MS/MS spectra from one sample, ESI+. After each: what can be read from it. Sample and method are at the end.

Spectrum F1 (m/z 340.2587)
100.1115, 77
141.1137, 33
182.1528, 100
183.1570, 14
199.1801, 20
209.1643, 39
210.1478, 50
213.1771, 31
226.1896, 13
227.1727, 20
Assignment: Tentative composition C18H34N3O3+. tR 3.8 min.
Fragment ions: 100.1115 C6H14N+ | 182.1528 C11H20NO+ | 199.1801 C11H23N2O+ | 209.1643 C12H21N2O+ | 210.1478 C12H20NO2+
Chance of each structure for C18H33N3O3 [M+H]+: O=C1CCCCCNC(=O)CCCCC(=O)NCCCCCCN1 (in silico): 0.23 | something else: 0.77

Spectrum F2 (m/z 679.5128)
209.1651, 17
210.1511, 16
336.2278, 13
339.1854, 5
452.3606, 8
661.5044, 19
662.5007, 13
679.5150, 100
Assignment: [M+H]+ of C36H66N6O6; best candidate, uncertain: O=C1CCCCC(=O)NCCCCCCNC(=O)CCCCC(=O)NCCCCCCNC(=O)CCCCC(=O)NCCCCCCN1. A better scan would help confirm this. tR 3.8 min.
Fragment ions: 209.1651 C12H21N2O+ | 210.1511 C12H20NO2+ | 452.3606 C24H46N5O3+ | 661.5044 C36H65N6O5+ (H2O lost) | 679.5150 C36H67N6O6+ precursor
Chance of each structure for C36H66N6O6 [M+H]+: O=C1CCCCC(=O)NCCCCCCNC(=O)CCCCC(=O)NCCCCCCNC(=O)CCCCC(=O)NCCCCCCN1: 0.54 | something else: 0.46

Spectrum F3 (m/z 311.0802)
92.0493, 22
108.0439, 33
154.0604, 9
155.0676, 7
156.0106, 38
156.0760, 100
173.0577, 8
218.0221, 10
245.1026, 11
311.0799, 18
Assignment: [M+H]+ of C12H14N4O4S, probably Sulfadimethoxine, COc1cc(NS(=O)(=O)c2ccc(N)cc2)nc(OC)n1. Likely class: Benzene and substituted derivatives. tR 3.9 min.
Fragment ions: 92.0493 C6H6N+ | 108.0439 C6H6NO+ | 154.0604 C6H8N3O2+ | 156.0760 C6H10N3O2+ | 173.0577 C6H9N2O4+ | 245.1026 C12H13N4O2+ (H2O2S lost) | 311.0799 C12H15N4O4S+ precursor
Chance of each structure for C12H14N4O4S [M+H]+: Sulfadimethoxine, COc1cc(NS(=O)(=O)c2ccc(N)cc2)nc(OC)n1: 0.79 | sulphamoprine, COc1cc(OC)nc(NS(=O)(=O)c2ccc(N)cc2)n1: 0.09 | Sulfadoxine, COc1ncnc(NS(=O)(=O)c2ccc(N)cc2)c1OC: 0.05 | something else: 0.07

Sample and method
Source given for the study: fish gut microbiome
Mass spectrometer: maXis
Study design: Gut microbiome cultures from fish were grown with seaweed and sampled at different times. The design compares early and late time points within experiments E3, E5 and E6, with extraction and resuspension blanks and a standard mix.
This injection: material: gut microbiome culture with seaweed; method: maXis LC-MS/MS
Title: Seaweed Digestion Cultures
Tags: fish, seaweed, metabolomics
Accession: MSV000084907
